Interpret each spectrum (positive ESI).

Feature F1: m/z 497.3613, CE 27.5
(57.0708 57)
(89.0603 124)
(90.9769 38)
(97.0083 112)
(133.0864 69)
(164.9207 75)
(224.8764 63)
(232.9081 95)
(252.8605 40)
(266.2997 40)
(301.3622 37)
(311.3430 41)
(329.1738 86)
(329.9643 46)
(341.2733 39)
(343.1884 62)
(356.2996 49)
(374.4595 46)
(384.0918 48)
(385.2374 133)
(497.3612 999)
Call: Ion formula C30H50NaO4+; adduct and structure open. Another ion of the same compound would help confirm this. RT 8.4 min.

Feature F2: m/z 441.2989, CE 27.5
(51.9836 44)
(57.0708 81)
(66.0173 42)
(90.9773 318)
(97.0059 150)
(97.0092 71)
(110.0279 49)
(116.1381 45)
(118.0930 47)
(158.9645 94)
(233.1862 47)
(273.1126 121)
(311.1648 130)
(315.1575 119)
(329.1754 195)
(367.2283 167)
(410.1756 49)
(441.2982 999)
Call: Ion formula C26H42NaO4+; adduct and structure open. A better scan would help confirm this. RT 8.3 min.

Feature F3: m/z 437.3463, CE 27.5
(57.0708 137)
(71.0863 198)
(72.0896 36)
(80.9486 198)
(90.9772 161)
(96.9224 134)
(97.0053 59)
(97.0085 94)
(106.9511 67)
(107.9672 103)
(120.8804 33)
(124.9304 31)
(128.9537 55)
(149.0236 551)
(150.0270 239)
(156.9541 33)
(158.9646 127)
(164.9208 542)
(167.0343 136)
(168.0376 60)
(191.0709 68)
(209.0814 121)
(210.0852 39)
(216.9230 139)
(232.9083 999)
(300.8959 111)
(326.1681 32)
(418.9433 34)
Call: Ion formula C26H46NO4+; adduct and structure open. What was isolated is the M+1 isotope of that ion. RT 8.4 min.

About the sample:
Organism or sample type: Homo sapiens
MS platform: Thermo Q Exactive Orbitrap
Study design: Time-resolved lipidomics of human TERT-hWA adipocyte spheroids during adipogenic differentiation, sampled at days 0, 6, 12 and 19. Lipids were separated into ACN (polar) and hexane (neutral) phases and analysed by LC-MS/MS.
Material: Adipocyte spheroids
Extract: hexane phase
Method: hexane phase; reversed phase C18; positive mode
Strain: TERT-hWA
Treatment: adipogenic differentiation cocktail
Time: day 0
Data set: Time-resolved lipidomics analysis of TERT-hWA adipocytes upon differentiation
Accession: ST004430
